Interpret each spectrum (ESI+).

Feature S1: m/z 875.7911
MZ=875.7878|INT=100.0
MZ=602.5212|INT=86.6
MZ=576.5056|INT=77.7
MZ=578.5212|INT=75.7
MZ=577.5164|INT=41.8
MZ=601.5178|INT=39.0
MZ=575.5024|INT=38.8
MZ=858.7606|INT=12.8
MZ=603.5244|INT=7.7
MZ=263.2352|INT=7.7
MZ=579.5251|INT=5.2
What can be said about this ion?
The ion is C55H104NO6+. The selected precursor is its M+1 isotope peak. Eluted at 74.0 min.

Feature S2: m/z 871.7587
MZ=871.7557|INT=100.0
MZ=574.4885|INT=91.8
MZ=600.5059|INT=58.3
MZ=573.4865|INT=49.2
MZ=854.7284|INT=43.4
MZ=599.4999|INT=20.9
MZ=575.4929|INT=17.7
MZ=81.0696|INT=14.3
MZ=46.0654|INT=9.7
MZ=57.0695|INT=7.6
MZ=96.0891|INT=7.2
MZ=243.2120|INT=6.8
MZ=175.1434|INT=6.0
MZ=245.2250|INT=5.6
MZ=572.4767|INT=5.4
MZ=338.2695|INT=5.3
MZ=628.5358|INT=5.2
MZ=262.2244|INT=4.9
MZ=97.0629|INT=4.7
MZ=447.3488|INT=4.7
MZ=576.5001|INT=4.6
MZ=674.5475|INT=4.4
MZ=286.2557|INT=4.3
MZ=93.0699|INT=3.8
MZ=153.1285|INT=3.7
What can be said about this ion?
The ion is C55H100NO6+. The selected precursor is its M+1 isotope peak. Eluted at 75.0 min.

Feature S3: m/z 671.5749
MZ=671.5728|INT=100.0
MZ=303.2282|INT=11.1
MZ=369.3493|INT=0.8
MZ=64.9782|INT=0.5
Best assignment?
Tentatively the lipid CE 18:2 (C45H76O2, [M+Na]+). A better scan would help confirm this. Confidence 0.62. Eluted at 74.3 min.
Fragment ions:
303.2282 C18H32NaO2+
671.5728 precursor

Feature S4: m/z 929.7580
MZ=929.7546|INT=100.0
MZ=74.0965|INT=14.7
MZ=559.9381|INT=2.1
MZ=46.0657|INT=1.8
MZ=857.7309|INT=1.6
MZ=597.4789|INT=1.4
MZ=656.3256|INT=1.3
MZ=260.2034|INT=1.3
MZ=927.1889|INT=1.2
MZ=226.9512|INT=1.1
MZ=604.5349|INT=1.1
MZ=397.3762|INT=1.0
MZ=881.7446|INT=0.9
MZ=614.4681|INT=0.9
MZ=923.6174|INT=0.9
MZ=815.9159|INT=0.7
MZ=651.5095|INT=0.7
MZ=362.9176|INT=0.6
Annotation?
Low-mass fragments fit 74.0965 C4H12N+, 46.0657 C2H8N+. Eluted at 74.6 min.

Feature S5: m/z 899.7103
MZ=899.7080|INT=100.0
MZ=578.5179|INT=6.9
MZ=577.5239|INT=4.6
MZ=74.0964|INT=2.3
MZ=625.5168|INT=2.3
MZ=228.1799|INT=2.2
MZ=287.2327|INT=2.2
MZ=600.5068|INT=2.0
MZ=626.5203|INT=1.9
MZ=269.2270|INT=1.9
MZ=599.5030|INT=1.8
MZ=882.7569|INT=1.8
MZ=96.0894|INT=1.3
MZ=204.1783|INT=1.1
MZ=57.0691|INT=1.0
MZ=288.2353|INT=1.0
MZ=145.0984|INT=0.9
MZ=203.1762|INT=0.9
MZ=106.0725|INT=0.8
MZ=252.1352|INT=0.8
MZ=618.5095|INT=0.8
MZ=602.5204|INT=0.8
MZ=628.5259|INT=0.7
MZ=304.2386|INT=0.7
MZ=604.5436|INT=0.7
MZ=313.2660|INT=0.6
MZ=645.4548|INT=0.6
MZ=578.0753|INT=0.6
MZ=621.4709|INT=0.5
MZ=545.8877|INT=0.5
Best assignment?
Low-mass fragments fit 74.0964 C4H12N+, 57.0691 C4H9+. Eluted at 73.3 min.

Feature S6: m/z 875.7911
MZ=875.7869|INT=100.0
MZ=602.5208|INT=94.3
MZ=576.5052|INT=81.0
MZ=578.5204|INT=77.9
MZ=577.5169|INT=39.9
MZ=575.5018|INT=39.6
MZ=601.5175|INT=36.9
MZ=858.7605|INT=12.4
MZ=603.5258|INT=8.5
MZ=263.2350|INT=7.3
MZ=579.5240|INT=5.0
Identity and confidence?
The ion is C55H104NO6+. The selected precursor is its M+1 isotope peak. Eluted at 74.5 min.

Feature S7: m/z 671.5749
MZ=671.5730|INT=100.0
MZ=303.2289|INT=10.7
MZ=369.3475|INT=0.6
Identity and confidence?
Tentatively the lipid CE 18:2 (C45H76O2, [M+Na]+). Confidence 0.66. Eluted at 73.7 min.
Fragment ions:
303.2289 C18H32NaO2+
671.5730 precursor

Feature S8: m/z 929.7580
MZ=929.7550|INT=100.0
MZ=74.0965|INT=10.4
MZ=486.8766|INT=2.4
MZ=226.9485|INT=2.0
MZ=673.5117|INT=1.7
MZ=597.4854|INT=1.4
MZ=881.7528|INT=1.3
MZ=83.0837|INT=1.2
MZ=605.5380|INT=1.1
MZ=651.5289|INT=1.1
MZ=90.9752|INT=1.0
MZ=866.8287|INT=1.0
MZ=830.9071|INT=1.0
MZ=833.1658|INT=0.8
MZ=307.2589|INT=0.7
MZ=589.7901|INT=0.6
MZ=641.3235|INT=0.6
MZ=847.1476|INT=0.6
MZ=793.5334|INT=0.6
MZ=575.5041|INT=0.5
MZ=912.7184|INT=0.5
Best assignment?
Losses from the precursor: CH4S to 881.7528. Low-mass fragments fit 74.0965 C4H12N+. Eluted at 75.3 min.

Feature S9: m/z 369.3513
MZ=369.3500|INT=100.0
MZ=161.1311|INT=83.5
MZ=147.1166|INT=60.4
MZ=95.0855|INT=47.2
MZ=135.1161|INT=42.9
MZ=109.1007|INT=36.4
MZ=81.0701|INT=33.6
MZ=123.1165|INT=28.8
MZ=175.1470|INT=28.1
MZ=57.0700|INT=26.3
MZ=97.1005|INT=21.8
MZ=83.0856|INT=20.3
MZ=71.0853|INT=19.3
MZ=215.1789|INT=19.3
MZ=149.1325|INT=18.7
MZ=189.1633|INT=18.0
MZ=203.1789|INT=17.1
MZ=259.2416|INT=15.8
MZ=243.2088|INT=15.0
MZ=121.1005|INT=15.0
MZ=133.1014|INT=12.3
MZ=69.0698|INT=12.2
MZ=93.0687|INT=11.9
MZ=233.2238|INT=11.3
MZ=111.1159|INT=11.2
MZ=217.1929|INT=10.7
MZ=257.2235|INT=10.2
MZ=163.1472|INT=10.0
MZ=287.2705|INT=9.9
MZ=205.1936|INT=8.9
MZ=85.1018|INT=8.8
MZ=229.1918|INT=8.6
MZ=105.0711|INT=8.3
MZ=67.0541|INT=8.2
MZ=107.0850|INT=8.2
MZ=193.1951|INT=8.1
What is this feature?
Tentatively 5-beta-cholestan-3-beta,6-beta-diol, CC(C)CCCC(C)C1CCC2C3CC(O)C4CC(O)CCC4(C)C3CCC12C or a related isomer (C27H48O2, [M+H-2H2O]+). Confidence 0.68. Eluted at 74.6 min.
Ranked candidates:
0.30 Cholesterol, CC(C)CCCC(C)C1CCC2C3CC=C4CC(O)CCC4(C)C3CCC12C as [M+H-H2O]+
0.05 5-beta-cholestan-3-beta,6-beta-diol, CC(C)CCCC(C)C1CCC2C3CC(O)C4CC(O)CCC4(C)C3CCC12C as [M+H-2H2O]+
0.65 other
Fragment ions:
57.0700 C4H9+
67.0541 C5H7+
69.0698 C5H9+
71.0853 C5H11+
81.0701 C6H9+
83.0856 C6H11+
85.1018 C6H13+
93.0687 C7H9+
95.0855 C7H11+
97.1005 C7H13+
107.0850 C8H11+
109.1007 C8H13+
111.1159 C8H15+
121.1005 C9H13+
123.1165 C9H15+
133.1014 C10H13+
135.1161 C10H15+
147.1166 C11H15+
149.1325 C11H17+
161.1311 C12H17+
163.1472 C12H19+
175.1470 C13H19+
189.1633 C14H21+
193.1951 C14H25+
203.1789 C15H23+
205.1936 C15H25+
215.1789 C16H23+
259.2416 C19H31+
369.3500 precursor

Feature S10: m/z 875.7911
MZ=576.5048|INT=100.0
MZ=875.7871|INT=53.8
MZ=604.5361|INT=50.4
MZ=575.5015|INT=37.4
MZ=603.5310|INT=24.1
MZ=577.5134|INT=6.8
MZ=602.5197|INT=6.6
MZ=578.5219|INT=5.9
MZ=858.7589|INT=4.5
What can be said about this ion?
The ion is C55H104NO6+. The selected precursor is its M+1 isotope peak. Eluted at 72.2 min.

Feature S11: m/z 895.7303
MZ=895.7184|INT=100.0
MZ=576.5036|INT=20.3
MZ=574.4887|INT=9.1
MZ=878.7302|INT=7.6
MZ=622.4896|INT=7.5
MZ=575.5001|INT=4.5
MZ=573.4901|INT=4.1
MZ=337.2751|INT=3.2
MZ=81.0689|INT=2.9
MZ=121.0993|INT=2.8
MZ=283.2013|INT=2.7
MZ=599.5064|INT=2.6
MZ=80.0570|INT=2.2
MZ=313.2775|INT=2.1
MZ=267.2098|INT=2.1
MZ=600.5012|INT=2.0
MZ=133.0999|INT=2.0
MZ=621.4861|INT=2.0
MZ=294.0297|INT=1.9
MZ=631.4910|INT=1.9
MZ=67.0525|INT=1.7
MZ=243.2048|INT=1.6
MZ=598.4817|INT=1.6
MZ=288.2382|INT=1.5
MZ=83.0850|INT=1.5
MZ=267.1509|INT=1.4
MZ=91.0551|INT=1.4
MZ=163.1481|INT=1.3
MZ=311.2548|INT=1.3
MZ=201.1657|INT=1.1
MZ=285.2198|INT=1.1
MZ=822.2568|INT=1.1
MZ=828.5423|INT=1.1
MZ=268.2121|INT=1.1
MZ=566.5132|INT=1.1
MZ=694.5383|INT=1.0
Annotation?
Low-mass fragments fit 163.1481 C12H19+, 83.0850 C6H11+, 81.0689 C6H9+. Eluted at 75.8 min.

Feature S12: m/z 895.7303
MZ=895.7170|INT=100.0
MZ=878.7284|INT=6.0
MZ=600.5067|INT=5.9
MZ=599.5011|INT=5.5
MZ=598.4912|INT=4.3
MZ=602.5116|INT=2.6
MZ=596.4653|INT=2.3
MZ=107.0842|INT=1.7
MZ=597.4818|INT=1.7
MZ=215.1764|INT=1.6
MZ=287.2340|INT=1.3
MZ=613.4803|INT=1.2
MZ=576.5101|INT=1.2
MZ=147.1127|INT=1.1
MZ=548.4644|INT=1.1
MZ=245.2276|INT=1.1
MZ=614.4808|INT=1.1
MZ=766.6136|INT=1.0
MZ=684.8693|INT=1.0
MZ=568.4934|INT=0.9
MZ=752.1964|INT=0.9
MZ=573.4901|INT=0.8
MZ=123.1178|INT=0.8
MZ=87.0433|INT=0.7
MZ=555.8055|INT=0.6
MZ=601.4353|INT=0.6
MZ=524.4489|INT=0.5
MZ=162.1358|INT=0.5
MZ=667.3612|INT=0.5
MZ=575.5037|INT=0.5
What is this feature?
Low-mass fragments fit 147.1127 C6H15N2O2+, 87.0433 C4H7O2+. Eluted at 73.5 min.

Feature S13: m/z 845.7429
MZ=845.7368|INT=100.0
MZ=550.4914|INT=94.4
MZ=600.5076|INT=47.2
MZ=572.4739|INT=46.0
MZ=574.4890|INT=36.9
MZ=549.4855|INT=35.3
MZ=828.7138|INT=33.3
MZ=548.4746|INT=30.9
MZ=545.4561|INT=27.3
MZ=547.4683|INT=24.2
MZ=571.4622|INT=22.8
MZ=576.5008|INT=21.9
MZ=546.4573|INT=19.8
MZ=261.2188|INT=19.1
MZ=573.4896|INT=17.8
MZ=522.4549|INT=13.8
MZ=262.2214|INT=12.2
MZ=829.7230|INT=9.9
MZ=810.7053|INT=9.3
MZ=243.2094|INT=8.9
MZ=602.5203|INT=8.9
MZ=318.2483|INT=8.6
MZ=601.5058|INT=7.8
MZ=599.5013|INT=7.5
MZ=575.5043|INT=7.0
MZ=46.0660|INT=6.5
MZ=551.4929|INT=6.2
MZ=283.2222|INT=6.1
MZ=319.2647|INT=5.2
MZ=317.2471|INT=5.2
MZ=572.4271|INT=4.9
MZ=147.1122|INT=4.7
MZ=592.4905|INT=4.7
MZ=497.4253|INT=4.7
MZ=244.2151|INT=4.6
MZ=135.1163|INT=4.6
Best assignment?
Losses from the precursor: NH3 to 828.7138. Low-mass fragments fit 147.1122 C6H15N2O2+. Eluted at 73.9 min.

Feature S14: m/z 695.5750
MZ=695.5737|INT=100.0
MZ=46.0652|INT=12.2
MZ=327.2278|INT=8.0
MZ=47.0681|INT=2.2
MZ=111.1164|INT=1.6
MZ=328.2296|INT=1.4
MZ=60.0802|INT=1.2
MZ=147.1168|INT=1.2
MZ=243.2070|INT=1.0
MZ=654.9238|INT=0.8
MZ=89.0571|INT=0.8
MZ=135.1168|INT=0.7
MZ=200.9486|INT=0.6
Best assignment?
Low-mass fragments fit 147.1168 C11H15+, 135.1168 C10H15+, 111.1164 C8H15+, 60.0802 C3H10N+, 46.0652 C2H8N+. Eluted at 72.3 min.

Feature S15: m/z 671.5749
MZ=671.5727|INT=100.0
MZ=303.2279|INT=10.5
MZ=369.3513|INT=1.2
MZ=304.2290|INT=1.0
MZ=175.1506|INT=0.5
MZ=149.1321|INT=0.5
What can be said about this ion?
Tentatively the lipid CE 18:2 (C45H76O2, [M+Na]+). Confidence 0.56. Eluted at 75.5 min.
Fragment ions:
149.1321 C11H17+
303.2279 C18H32NaO2+
369.3513 C27H45+
671.5727 precursor

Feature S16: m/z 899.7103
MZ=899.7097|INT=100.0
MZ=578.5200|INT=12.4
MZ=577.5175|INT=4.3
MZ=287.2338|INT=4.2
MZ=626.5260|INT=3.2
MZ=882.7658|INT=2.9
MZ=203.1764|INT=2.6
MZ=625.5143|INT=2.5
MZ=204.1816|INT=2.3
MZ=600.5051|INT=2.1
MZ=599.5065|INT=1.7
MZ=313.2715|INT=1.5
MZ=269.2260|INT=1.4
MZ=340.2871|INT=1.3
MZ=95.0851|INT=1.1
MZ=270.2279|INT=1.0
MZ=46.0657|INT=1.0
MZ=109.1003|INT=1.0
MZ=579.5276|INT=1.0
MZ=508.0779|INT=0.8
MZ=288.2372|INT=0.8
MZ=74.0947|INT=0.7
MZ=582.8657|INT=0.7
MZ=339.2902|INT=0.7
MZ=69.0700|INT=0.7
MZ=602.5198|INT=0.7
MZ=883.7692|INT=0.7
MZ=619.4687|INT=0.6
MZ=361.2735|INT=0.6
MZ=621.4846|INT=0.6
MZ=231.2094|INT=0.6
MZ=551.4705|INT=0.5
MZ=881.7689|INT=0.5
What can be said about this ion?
Low-mass fragments fit 109.1003 C8H13+, 95.0851 C7H11+, 69.0700 C5H9+, 46.0657 C2H8N+. Eluted at 72.7 min.

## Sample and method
Organism: Homo sapiens
Acquired on: 6545 Q-TOF LC/MS
Study: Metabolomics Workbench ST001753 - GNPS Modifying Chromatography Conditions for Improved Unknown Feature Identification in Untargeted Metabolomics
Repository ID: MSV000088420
